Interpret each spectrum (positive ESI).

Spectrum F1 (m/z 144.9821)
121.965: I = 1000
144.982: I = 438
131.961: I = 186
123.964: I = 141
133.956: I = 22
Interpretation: Likely inorganic or metal-containing ion. Confidence 0.80. Retention 5.0 min.

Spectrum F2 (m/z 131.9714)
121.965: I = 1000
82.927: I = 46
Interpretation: Likely inorganic or metal-containing ion. A better scan would help confirm this. Confidence 0.66. Retention 4.8 min.

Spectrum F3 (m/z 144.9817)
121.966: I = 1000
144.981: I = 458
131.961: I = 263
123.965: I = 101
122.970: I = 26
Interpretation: Likely inorganic or metal-containing ion. Confidence 0.80. Retention 4.8 min.

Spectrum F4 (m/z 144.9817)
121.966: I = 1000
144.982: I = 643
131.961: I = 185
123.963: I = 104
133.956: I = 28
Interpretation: Likely inorganic or metal-containing ion. Confidence 0.80. Retention 4.8 min.

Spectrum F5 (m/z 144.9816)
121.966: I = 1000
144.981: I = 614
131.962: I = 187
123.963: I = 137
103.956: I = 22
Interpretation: Likely inorganic or metal-containing ion. Confidence 0.80. Retention 4.9 min.

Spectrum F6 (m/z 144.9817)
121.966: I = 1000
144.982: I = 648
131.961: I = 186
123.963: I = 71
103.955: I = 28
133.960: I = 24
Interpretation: Likely inorganic or metal-containing ion. Confidence 0.80. Retention 5.0 min.

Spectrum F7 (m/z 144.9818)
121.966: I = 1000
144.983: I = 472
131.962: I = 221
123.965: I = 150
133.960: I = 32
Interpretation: Likely inorganic or metal-containing ion. Confidence 0.80. Retention 4.7 min.

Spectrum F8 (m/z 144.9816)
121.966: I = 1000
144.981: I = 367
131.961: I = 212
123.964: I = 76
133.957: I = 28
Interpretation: Likely inorganic or metal-containing ion. Confidence 0.80. Retention 4.9 min.

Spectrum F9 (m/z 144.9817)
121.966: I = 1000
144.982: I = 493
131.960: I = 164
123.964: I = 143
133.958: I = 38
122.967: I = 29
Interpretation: Likely inorganic or metal-containing ion. Confidence 0.80. Retention 4.7 min.

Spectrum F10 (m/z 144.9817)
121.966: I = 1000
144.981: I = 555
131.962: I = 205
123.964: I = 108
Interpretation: Likely inorganic or metal-containing ion. Confidence 0.80. Retention 4.9 min.

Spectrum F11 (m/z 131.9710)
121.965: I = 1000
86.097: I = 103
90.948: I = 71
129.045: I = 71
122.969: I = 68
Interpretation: Likely inorganic or metal-containing ion. A better scan would help confirm this. Confidence 0.71. Retention 4.9 min.

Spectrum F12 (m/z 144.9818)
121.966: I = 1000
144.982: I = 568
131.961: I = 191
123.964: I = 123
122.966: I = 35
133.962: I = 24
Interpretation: Likely inorganic or metal-containing ion. Confidence 0.80. Retention 4.8 min.

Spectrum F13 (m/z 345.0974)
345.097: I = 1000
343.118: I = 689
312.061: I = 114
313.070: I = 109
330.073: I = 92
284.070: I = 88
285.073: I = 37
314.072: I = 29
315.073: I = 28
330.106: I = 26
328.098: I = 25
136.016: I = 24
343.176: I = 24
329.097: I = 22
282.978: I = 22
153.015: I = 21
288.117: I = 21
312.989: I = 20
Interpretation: The ion is C18H17O7+. A better scan would help confirm this. Retention 4.9 min.

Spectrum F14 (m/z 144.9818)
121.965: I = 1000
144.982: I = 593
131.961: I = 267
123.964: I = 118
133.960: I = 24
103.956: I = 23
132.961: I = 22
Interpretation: Likely inorganic or metal-containing ion. Confidence 0.80. Retention 4.7 min.

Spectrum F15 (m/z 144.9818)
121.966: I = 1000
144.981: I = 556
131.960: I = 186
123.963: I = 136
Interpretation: Likely inorganic or metal-containing ion. Confidence 0.80. Retention 4.7 min.

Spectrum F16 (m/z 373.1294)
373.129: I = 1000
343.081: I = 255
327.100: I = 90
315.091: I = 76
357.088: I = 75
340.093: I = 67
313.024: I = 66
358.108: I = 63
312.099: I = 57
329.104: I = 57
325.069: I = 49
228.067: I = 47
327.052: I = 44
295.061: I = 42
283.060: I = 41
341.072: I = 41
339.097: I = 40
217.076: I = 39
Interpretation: [M+H]+ of C20H20O7; a weak lead is Sinensetin, COc1ccc(-c2cc(=O)c3c(OC)c(OC)c(OC)cc3o2)cc1OC or something close to it. Retention 4.9 min.

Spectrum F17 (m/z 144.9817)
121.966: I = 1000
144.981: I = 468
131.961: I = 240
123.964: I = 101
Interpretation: Likely inorganic or metal-containing ion. Confidence 0.80. Retention 4.8 min.

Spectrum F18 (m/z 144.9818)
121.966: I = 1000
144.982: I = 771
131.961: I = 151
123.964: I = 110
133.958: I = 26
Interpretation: Likely inorganic or metal-containing ion. Confidence 0.80. Retention 4.8 min.

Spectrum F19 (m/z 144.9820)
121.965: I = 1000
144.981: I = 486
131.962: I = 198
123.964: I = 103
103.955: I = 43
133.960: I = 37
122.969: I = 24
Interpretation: Likely inorganic or metal-containing ion. Confidence 0.80. Retention 4.9 min.

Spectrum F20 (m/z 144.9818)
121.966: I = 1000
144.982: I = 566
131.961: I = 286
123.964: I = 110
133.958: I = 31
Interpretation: Likely inorganic or metal-containing ion. Confidence 0.80. Retention 4.9 min.

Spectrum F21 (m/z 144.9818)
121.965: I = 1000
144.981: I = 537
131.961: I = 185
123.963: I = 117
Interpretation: Likely inorganic or metal-containing ion. Confidence 0.80. Retention 4.8 min.

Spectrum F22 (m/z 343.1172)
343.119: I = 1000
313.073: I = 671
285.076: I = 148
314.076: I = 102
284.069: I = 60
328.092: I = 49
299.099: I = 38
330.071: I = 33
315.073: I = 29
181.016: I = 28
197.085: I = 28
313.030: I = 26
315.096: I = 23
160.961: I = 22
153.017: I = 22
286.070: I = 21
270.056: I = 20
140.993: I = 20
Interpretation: The ion is C19H19O6+. A better scan would help confirm this. Retention 4.9 min.

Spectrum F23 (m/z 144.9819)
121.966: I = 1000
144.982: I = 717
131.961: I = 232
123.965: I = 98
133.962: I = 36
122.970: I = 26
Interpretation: Likely inorganic or metal-containing ion. Confidence 0.80. Retention 4.8 min.

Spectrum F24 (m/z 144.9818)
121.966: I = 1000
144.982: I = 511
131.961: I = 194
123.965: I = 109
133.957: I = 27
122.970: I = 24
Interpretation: Likely inorganic or metal-containing ion. Confidence 0.80. Retention 4.9 min.

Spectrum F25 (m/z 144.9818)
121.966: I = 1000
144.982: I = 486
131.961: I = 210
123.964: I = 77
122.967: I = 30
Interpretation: Likely inorganic or metal-containing ion. Confidence 0.80. Retention 4.8 min.

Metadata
Organism: Citrus sinensis
Acquired on: maXis 4G
Study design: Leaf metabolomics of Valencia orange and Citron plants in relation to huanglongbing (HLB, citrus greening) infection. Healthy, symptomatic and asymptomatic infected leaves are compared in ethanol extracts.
Extract: ethanol
Material: leaf
Strain: Valencia orange
Study: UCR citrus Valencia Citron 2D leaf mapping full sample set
